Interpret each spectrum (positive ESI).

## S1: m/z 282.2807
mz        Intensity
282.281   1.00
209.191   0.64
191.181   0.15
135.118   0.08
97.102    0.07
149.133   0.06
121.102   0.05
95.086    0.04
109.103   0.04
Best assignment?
Ion formula probably C18H36NO+. Observed at 259 s.
Fragment ions: m/z 95.086 C7H11+; m/z 97.102 C7H13+; m/z 109.103 C8H13+; m/z 121.102 C9H13+; m/z 135.118 C10H15+; m/z 149.133 C11H17+; m/z 209.191 C14H25O+; m/z 282.281 C18H36NO+ (precursor)

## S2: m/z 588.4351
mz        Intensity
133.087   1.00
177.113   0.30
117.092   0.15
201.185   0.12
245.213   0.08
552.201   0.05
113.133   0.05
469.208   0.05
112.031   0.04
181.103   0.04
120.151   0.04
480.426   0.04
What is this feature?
Tentatively CCCCCCCCOCCOCCOCCOCCOCCOCCOCCOCCOCCOCCO (C28H58O11, [M+NH4]+). Observed at 263 s.
Fragment ions: m/z 113.133 C8H17+; m/z 117.092 C6H13O2+; m/z 133.087 C6H13O3+; m/z 177.113 C8H17O4+; m/z 201.185 C12H25O2+; m/z 245.213 C14H29O3+
Chance of each structure for C28H58O11 [M+NH4]+: 0.59 CCCCCCCCOCCOCCOCCOCCOCCOCCOCCOCCOCCOCCO; 0.05 CCCCC(CC)COCCOCCOCCOCCOCCOCCOCCOCCOCCOCCO; 0.36 other

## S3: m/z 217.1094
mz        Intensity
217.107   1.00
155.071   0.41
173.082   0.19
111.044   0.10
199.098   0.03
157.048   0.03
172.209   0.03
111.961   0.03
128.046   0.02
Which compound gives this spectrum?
Fragments with one fitting formula: 155.071 C8H11O3+. Observed at 237 s.

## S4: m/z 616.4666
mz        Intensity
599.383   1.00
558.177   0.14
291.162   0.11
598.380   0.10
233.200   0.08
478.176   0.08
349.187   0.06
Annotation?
The ion is C30H66NO11+. A better scan would help confirm this. Some main peaks are unassigned, so the spectrum may be mixed. Observed at 235 s.

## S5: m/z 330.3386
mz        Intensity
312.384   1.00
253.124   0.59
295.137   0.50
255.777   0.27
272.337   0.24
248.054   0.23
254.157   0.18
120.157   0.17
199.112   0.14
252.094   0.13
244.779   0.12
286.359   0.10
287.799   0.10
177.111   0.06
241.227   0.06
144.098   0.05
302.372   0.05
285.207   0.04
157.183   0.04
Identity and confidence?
Ion formula probably C20H44NO2+. Some main peaks are unassigned, so the spectrum may be mixed. Observed at 272 s.

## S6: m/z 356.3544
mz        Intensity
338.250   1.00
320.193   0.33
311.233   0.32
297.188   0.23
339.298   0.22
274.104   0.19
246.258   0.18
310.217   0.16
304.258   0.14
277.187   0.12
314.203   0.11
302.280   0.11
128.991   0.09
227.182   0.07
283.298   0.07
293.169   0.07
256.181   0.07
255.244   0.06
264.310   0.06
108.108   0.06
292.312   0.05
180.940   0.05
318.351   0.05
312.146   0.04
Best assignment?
Ion formula probably C22H46NO2+. Some main peaks are unassigned, so the spectrum may be mixed. Observed at 262 s.

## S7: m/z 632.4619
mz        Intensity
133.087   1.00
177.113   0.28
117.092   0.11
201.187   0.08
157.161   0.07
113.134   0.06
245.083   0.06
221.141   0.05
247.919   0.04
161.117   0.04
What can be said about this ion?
Tentatively CCCCCCCCOCCOCCOCCOCCOCCOCCOCCOCCOCCOCCOCCO (C30H62O12, [M+NH4]+). Likely class: Organooxygen compounds. Observed at 261 s.
Fragment ions: m/z 113.134 C8H17+; m/z 117.092 C6H13O2+; m/z 133.087 C6H13O3+; m/z 157.161 C10H21O+; m/z 161.117 C8H17O3+; m/z 177.113 C8H17O4+; m/z 245.083 C14H13O4+
Chance of each structure for C30H62O12 [M+NH4]+: 0.63 CCCCCCCCOCCOCCOCCOCCOCCOCCOCCOCCOCCOCCOCCO; 0.37 other

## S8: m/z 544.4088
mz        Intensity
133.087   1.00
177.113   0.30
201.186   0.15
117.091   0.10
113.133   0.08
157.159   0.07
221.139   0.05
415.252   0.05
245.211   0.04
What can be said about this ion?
Tentatively CCCCCCCCOCCOCCOCCOCCOCCOCCOCCOCCOCCO (C26H54O10, [M+NH4]+). Observed at 276 s.
Fragment ions: m/z 113.133 C8H17+; m/z 117.091 C6H13O2+; m/z 133.087 C6H13O3+; m/z 157.159 C10H21O+; m/z 177.113 C8H17O4+; m/z 201.186 C12H25O2+; m/z 221.139 C10H21O5+
Chance of each structure for C26H54O10 [M+NH4]+: 0.55 CCCCCCCCOCCOCCOCCOCCOCCOCCOCCOCCOCCO; 0.06 CCCCC(CC)COCCOCCOCCOCCOCCOCCOCCOCCOCCO; 0.39 other

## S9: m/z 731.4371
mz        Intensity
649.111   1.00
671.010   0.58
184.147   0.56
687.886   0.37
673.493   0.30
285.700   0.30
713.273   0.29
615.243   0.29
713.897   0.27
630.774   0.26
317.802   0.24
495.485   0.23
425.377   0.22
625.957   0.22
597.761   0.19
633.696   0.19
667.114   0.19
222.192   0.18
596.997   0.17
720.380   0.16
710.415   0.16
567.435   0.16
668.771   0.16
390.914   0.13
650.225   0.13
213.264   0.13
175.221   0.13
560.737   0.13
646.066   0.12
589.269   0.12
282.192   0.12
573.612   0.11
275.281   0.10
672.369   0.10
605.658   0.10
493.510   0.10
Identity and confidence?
Ion formula probably C36H63N2O13+. This ion alone may not settle the call. Some main peaks are unassigned, so the spectrum may be mixed. Observed at 277 s.

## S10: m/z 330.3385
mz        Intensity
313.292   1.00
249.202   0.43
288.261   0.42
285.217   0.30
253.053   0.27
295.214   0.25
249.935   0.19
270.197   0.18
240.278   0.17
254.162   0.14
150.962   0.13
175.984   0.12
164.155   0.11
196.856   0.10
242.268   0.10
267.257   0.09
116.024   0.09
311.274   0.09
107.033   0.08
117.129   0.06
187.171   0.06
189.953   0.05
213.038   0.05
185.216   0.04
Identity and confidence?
Ion formula probably C20H44NO2+. Some main peaks are unassigned, so the spectrum may be mixed. Observed at 232 s.

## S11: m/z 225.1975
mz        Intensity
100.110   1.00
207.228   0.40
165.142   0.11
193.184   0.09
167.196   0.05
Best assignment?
Ion formula probably C13H25N2O+. Some main peaks are unassigned, so the spectrum may be mixed. Observed at 266 s.

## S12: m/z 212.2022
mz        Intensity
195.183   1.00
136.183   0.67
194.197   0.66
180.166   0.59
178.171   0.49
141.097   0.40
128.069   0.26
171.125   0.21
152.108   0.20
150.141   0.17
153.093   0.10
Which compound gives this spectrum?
Ion formula probably C13H26NO+. A better scan would help confirm this. Some main peaks are unassigned, so the spectrum may be mixed. Observed at 265 s.

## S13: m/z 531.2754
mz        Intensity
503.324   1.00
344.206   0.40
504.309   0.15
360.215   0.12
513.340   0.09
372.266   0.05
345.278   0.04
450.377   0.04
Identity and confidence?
The ion is C30H31N10+. A better scan would help confirm this. Some main peaks are unassigned, so the spectrum may be mixed. Observed at 250 s.

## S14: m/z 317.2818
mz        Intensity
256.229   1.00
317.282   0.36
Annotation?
Ion formula probably C17H37N2O3+. A better scan would help confirm this. Observed at 239 s.
Fragment ions: m/z 256.229 C15H30NO2+; m/z 317.282 C17H37N2O3+ (precursor)

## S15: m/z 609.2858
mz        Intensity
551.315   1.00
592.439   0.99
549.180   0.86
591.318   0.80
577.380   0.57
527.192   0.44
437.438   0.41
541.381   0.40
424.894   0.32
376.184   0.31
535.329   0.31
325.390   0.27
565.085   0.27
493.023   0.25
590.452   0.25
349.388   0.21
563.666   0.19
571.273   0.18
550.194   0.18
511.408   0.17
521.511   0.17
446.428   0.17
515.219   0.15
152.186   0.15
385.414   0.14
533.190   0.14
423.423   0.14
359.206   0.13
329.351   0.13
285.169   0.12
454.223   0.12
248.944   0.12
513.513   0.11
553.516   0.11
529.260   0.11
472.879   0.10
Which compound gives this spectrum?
The ion is C36H42NaO7+. This ion alone may not settle the call. Some main peaks are unassigned, so the spectrum may be mixed. Observed at 261 s.

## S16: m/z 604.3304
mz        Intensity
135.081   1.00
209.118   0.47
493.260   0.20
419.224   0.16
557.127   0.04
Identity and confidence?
[M+NH4]+ of C36H42O7, probably CC(C)(c1ccc(O)cc1)c1ccc(OCC(O)COc2ccc(C(C)(C)c3ccc(OCC(O)CO)cc3)cc2)cc1. Likely class: Benzene and substituted derivatives. Observed at 266 s.
Fragment ions: m/z 135.081 C9H11O+; m/z 209.118 C12H17O3+; m/z 419.224 C27H31O4+; m/z 493.260 C30H37O6+
Chance of each structure for C36H42O7 [M+NH4]+: 0.74 CC(C)(c1ccc(O)cc1)c1ccc(OCC(O)COc2ccc(C(C)(C)c3ccc(OCC(O)CO)cc3)cc2)cc1; 0.04 CC(C)(c1ccc(OCC(O)CO)cc1)c1ccc(Oc2ccc(C(C)(C)c3ccc(OCC(O)CO)cc3)cc2)cc1; 0.22 other

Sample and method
Sample origin: Homo sapiens
Instrument: LTQ Orbitrap Velos
Study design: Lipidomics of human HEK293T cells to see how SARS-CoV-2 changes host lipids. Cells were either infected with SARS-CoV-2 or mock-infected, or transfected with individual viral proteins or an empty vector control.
Treatment: viral protein NSP8 plasmid
Time: 48 h
Material: cells
Strain: HEK293T
Study: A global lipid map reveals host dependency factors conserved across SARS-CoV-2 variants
Tags: SARS-CoV-2, coronavirus, COVID-19, lipidomics, triacylglycerol, lipid droplets
